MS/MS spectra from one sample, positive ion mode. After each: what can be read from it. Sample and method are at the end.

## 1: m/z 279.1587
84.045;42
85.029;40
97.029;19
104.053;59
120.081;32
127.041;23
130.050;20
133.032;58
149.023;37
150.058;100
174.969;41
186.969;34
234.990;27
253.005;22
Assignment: Small ions: 120.081 C8H10N+, 97.029 C5H5O2+, 85.029 C4H5O2+, 84.045 C4H6NO+. Possible markers: 120.081 (phenylalanine immonium), 84.045 (glutamate or glutamine fragment). No confident formula. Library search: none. Eluted at 0.5 min.

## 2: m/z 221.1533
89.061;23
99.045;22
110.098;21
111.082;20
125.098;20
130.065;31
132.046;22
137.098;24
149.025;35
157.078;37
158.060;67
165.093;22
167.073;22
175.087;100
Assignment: No confident formula. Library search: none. Eluted at 0.5 min.

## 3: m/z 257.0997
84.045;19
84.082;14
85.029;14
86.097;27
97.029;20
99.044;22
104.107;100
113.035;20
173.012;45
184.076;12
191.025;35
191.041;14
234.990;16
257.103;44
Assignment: Small ions: 113.035 C4H5N2O2+, 104.107 C5H14NO+, 99.044 C5H7O2+, 86.097 C5H12N+, 85.029 C4H5O2+, 84.045 C4H6NO+. Possible markers: 104.107 (choline), 84.045 (glutamate or glutamine fragment). No confident formula. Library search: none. Eluted at 0.5 min.

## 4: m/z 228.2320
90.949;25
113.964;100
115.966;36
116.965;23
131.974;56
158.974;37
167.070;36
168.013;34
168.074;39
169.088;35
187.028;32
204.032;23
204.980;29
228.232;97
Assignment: Best ion formula, uncertain: C14H30NO+. A better scan would help confirm this. Much of the strong signal is not assigned to this ion. Eluted at 0.5 min.

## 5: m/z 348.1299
86.097;30 (C5H12N+)
136.063;12 (C7H8N2O+•)
166.086;10 (C9H12NO2+)
173.129;9
176.084;13 (C11H12O2+•)
201.123;13
203.096;13
214.061;12 (C11H8N3O2+)
216.088;38 (C10H10N5O+)
230.079;8 (C11H10N4O2+•)
259.087;8 (C15H9N5+•)
303.108;50 (C14H15N4O4+ (loss of CH3NO))
304.112;10
348.130;100 (C15H18N5O5+ precursor)
Assignment: [M+H]+ of C15H17N5O5; probably Kinetin Riboside, OCC1OC(n2cnc3c(NCc4ccco4)ncnc32)C(O)C1O or a near isomer. Estimated probability 0.87. Eluted at 0.6 min.
Structure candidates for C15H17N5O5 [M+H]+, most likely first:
Kinetin Riboside, OCC1OC(n2cnc3c(NCc4ccco4)ncnc32)C(O)C1O (0.46)
CC#Cc1nc(N)c2c(C(N)=O)cn(C3OC(CO)C(O)C3O)c2n1 (0.06)
none of these (0.48)

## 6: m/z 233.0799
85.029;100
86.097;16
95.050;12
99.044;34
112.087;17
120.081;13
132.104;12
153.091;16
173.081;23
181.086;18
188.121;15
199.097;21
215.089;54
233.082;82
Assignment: Small ions: 99.044 C5H7O2+, 95.050 C6H7O+, 86.097 C5H12N+, 85.029 C4H5O2+. Possible markers: 86.097 (leucine or isoleucine immonium). No confident formula. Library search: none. Eluted at 0.6 min.

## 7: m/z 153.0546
81.071;12 (C6H9+ (loss of C2O3))
93.035;17
93.071;14
95.050;30 (C6H7O+ (loss of C2H2O2))
95.086;14
97.065;16 (C6H9O+ (loss of C2O2))
107.086;18
109.065;16 (C7H9O+ (loss of CO2))
109.101;15
111.044;100 (C6H7O2+ (loss of C2H2O))
111.082;12
121.029;14 (C7H5O2+ (loss of CH4O))
125.060;65 (C7H9O2+ (loss of CO))
153.055;34 (C8H9O3+ precursor)
Assignment: C8H9O3+; most likely C8H8O3 as [M+H]+. No structure assigned. Estimated probability 0.75. Eluted at 0.5 min.

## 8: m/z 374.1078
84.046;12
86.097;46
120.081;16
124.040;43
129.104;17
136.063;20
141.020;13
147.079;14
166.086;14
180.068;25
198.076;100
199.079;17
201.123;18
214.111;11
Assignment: Losses from the precursor: C6H8O6 to 198.076. Small ions: 124.040 C6H6NO2+, 120.081 C8H10N+, 86.097 C5H12N+. Possible markers: 120.081 (phenylalanine immonium), 86.097 (leucine or isoleucine immonium). No confident formula. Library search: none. Eluted at 0.5 min.

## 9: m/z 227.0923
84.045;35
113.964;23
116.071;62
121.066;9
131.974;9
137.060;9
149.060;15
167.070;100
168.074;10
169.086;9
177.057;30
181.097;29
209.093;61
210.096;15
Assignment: C11H15O5+; most likely C11H14O5 as [M+H]+. No structure assigned. Much of the strong signal is not assigned to this ion. Eluted at 0.5 min.

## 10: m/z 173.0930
84.081;12 (C5H10N+ (loss of C2H3NO3))
90.904;5
95.050;5 (C6H7O+ (loss of CH6N2O2))
97.065;4
99.044;3
112.076;100 (C6H10NO+ (loss of CH3NO2))
113.060;4 (C6H9O2+ (loss of CH4N2O))
113.079;8
114.092;6 (C6H12NO+ (loss of CHNO2))
116.071;4 (C5H10NO2+ (loss of C2H3NO))
130.086;10 (C6H12NO2+ (loss of HNCO))
131.930;4
149.940;13
151.937;5
Assignment: C7H13N2O3+; most likely C7H12N2O3 as [M+H]+. No structure assigned. Estimated probability 0.87. Eluted at 0.5 min.

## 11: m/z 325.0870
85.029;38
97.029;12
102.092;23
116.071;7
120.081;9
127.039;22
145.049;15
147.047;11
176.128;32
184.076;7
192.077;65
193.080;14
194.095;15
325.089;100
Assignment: Small ions: 120.081 C8H10N+, 116.071 C5H10NO2+, 102.092 C5H12NO+, 97.029 C5H5O2+, 85.029 C4H5O2+. No confident formula. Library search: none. Eluted at 0.6 min.

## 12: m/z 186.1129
81.070;6 (C6H9+)
84.960;9
86.097;8
88.022;7
90.948;6
99.044;12 (C5H7O2+ (loss of C4H9NO))
102.092;6
103.096;6
109.065;7 (C7H9O+ (loss of C2H7NO2))
113.964;9
119.976;6
140.072;8
142.123;14
186.112;100 (C9H16NO3+ precursor)
Assignment: The ion is C9H16NO3+. A better scan would help confirm this. Estimated probability 0.97. Eluted at 0.5 min.

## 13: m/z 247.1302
84.045;46 (C4H6NO+)
95.061;6 (C5H7N2+)
112.076;12 (C6H10NO+)
118.086;100 (C5H12NO2+)
119.090;5
124.087;8
130.050;22 (C5H8NO3+)
146.117;5 (C7H16NO2+)
156.102;7 (C8H14NO2+ (loss of C2H5NO3))
169.086;6 (C9H13O3+ (loss of CH6N2O2))
176.118;16
184.097;36 (C9H14NO3+ (loss of CH5NO2))
230.103;23 (C10H16NO5+ (loss of NH3))
247.131;27 (C10H19N2O5+ precursor)
Assignment: Best ion formula, uncertain: C10H19N2O5+. A better scan would help confirm this. Estimated probability 0.73. Eluted at 0.5 min.

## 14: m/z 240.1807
89.060;45 (C4H9O2+)
90.063;2
107.071;5 (C4H11O3+ (piece *OCCOCCO))
133.086;28
134.089;3
151.096;5 (C6H15O4+ (piece *OCCOCCOCCO))
177.112;6 (C8H17O4+ (loss of C2H9NO))
195.123;100 (C8H19O5+ (loss of C2H7N))
196.126;11
Assignment: Likely 3,6,9,12-Tetraoxatetradecan-1-ol, CCOCCOCCOCCOCCO (C10H22O5, [M+NH4]+). Class: Organooxygen compounds. Estimated probability 0.73. Eluted at 0.6 min.
Structure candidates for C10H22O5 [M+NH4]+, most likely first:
3,6,9,12-Tetraoxatetradecan-1-ol, CCOCCOCCOCCOCCO (0.73)
none of these (0.27)

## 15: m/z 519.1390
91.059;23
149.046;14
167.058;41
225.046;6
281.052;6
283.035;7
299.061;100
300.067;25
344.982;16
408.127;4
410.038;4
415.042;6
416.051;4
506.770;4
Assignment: Reads as siloxane background ion. Estimated probability 0.95. Eluted at 0.5 min.

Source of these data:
Listed for the study as a whole: Homo sapiens, environmental samples
MS platform: Orbitrap (Q-Exactive)
Study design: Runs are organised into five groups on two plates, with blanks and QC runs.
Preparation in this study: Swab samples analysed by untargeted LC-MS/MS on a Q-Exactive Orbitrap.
Material: swab
